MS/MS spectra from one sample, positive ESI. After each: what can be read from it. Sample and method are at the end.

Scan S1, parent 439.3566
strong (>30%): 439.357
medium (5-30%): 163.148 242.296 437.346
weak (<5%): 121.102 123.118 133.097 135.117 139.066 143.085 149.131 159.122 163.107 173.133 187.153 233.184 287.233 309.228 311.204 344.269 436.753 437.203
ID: Tentative composition C30H47O2+. Retention time: 8.2 min.

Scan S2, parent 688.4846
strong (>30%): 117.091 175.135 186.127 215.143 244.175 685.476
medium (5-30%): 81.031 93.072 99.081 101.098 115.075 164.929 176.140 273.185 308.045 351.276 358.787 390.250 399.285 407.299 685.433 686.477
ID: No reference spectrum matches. Formula: undetermined. Fragments with one fitting formula: 117.091 C6H13O2+, 115.075 C6H11O2+, 99.081 C6H11O+. Retention time: 8.0 min.

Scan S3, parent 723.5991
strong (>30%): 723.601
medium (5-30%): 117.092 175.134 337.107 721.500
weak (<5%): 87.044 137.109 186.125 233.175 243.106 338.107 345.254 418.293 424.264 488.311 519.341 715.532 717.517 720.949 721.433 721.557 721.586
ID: Tentative composition C44H80N2NaO4+. Another ion of the same compound would help confirm this. Retention time: 8.2 min.

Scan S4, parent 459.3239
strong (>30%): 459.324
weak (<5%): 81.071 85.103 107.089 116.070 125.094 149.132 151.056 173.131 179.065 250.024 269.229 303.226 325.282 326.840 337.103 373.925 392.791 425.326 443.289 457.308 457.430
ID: Tentative composition C30H44NaO2+. Another ion of the same compound would help confirm this. Retention time: 8.0 min.

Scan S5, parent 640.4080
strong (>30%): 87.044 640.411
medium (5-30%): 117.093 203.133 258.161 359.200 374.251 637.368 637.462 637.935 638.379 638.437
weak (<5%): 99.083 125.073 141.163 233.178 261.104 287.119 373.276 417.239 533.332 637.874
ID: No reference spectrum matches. Formula: undetermined. Fragments with one fitting formula: 141.163 C10H21+, 87.044 C4H7O2+. Retention time: 8.2 min.

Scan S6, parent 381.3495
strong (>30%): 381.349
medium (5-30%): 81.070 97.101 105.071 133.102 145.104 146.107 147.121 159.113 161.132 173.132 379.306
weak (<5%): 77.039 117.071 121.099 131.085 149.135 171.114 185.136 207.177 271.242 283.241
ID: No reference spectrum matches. Formula: undetermined. Fragments with one fitting formula: 173.132 C13H17+, 161.132 C12H17+, 131.085 C10H11+, 97.101 C7H13+, 81.070 C6H9+, 77.039 C6H5+. Retention time: 8.1 min.

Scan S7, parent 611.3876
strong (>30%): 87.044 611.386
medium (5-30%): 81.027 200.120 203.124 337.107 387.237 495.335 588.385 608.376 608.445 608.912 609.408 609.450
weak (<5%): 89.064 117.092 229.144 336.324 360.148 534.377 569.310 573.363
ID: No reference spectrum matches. Formula: undetermined. Fragments with one fitting formula: 87.044 C4H7O2+. Retention time: 8.0 min.

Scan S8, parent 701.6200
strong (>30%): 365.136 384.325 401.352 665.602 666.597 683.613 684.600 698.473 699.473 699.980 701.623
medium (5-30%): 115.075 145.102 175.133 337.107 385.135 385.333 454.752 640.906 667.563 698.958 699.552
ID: Ion formula C44H81N2O4+; adduct and structure open. A better scan would help confirm this. Retention time: 8.2 min.

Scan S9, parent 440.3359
strong (>30%): 303.268 [C21H35O+ loss of C4H11NO4] 438.504
medium (5-30%): 81.068 95.048 95.086 [C7H11+] 97.101 [C7H13+] 119.085 [C9H11+] 121.064 [C8H9O+] 121.099 131.085 [C10H11+] 135.114 147.117 [C11H15+] 219.213 285.258 304.272 345.278 [C23H37O2+ loss of C2H9NO3] 424.354 440.340 [C25H46NO5+ precursor]
weak (<5%): 81.033 [C5H5O+] 173.135 174.139 257.225
ID: Tentative composition C25H46NO5+. A better scan would help confirm this. (p = 0.80). Retention time: 7.8 min.

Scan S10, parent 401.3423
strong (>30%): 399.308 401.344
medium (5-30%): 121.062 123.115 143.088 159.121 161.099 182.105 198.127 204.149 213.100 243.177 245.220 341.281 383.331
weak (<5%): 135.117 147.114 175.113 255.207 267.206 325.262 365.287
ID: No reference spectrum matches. Formula: undetermined. Precursor loses H2O to 383.331. Fragments with one fitting formula: 135.117 C10H15+. Retention time: 8.1 min.

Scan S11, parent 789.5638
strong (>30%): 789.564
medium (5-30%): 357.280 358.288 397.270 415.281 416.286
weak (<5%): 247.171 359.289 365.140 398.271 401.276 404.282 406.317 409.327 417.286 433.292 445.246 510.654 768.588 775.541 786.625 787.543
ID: Tentative composition C48H78NaO7+. Retention time: 8.1 min.

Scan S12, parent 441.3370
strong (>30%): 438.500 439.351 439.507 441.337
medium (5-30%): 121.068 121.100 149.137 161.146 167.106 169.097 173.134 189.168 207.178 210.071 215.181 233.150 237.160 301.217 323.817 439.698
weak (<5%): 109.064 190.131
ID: Tentative composition C29H45O3+. A better scan would help confirm this. Some main peaks are unassigned, so the spectrum may be mixed. Retention time: 8.2 min.

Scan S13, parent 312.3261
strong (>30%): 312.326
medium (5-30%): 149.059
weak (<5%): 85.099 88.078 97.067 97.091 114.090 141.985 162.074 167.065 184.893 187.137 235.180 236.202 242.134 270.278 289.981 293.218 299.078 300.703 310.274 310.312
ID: Tentative composition C20H42NO+. Retention time: 8.0 min.

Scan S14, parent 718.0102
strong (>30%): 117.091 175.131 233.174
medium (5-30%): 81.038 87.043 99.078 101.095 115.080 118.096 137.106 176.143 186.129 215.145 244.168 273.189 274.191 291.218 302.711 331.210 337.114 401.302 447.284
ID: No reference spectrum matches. Formula: undetermined. Fragments with one fitting formula: 117.091 C6H13O2+. Retention time: 8.2 min.

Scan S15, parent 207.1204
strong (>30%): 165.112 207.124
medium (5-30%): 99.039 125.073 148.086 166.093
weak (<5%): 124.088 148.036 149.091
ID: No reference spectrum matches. Formula: undetermined. Fragments with one fitting formula: 165.112 C7H17O4+. Retention time: 7.9 min.

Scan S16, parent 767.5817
strong (>30%): 357.279 [C24H37O2+]
medium (5-30%): 339.270 358.282 375.288 [C24H39O3+] 713.548 [C48H73O4+ loss of 3 H2O] 749.570 [C48H77O6+ loss of H2O] 767.582 [C48H79O7+ precursor]
weak (<5%): 147.115 201.164 215.180 221.154 [C14H21O2+] 247.171 275.204 311.260 321.260 340.271 359.287 714.550 731.554 732.564 750.553 765.558
ID: Tentatively CC(CCC(=O)OC(=O)CCC(C)C1CCC2C3C(O)CC4CC(O)CCC4(C)C3CCC12C)C1CCC2C3C(O)CC4CC(O)CCC4(C)C3CCC12C or a related isomer (C48H78O7, [M+H]+). Likely class: Steroids and steroid derivatives. A better scan would help confirm this. (p = 0.69). Retention time: 8.1 min.

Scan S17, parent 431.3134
strong (>30%): 165.091 [C10H13O2+] 431.314 [C27H43O4+ precursor]
medium (5-30%): 81.035 97.099 119.088 159.115 213.169 226.953 243.168 245.158 259.244 264.853 271.229 300.276 355.229 371.028 387.307 411.354 413.195 429.283 429.384
weak (<5%): 145.104
ID: Tentative composition C27H43O4+. This spectrum alone may not be enough to confirm it. (p = 0.54). Retention time: 8.1 min.

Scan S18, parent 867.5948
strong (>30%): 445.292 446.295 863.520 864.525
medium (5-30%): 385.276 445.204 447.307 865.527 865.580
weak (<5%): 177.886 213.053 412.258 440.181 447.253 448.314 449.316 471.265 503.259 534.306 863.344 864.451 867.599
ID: Ion formula C50H84NaO10+; adduct and structure open. A better scan would help confirm this. Some main peaks are unassigned, so the spectrum may be mixed. Retention time: 7.8 min.

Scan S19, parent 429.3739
strong (>30%): 165.091 [C10H13O2+]
medium (5-30%): 137.097 [C9H13O+] 166.095 427.308 427.351 429.374 [C29H49O2+ precursor]
weak (<5%): 95.084 138.987 144.090 149.125 155.003 175.115 206.129 219.132 287.212 303.223 393.367 395.336 409.316 409.379 427.225 427.263
ID: Tentative composition C29H49O2+. A better scan would help confirm this. (p = 0.88). Retention time: 8.0 min.

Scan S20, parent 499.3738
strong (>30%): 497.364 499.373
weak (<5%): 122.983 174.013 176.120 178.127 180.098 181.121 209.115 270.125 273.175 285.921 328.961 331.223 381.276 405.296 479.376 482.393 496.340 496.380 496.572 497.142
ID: Tentative composition C30H52NaO4+. A better scan would help confirm this. Retention time: 7.9 min.

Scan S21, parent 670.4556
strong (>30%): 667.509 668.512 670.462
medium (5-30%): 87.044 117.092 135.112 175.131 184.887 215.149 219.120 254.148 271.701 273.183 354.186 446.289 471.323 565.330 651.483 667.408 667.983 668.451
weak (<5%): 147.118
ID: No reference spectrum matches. Formula: undetermined. Fragments with one fitting formula: 87.044 C4H7O2+. Retention time: 7.8 min.

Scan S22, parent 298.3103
strong (>30%): 256.264 [C16H34NO+ loss of C3H6] 298.310
medium (5-30%): 257.264
weak (<5%): 83.085 84.078 109.062 123.095 143.070 161.094 186.119 195.117 205.844 232.064 234.889 238.253 257.225 281.251 282.269 296.307
ID: Likely formula C19H39NO ([M+H]+, ion C19H40NO+). Likely class: Fatty Acyls. A better scan would help confirm this. (p = 0.92). Retention time: 7.9 min.
Ranked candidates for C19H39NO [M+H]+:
- Palmitoylisopropylamide, CCCCCCCCCCCCCCCC(=O)NC(C)C: 0.30
- Hexadecanoic acid propylamide, CCCCCCCCCCCCCCCC(=O)NCCC: 0.03
- not listed: 0.67

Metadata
Organism or sample type: Homo sapiens
MS platform: maXis
Sample metadata: material: feces
Study: Danone fermentation study
Keywords: fecal, fermentation, fermented foods
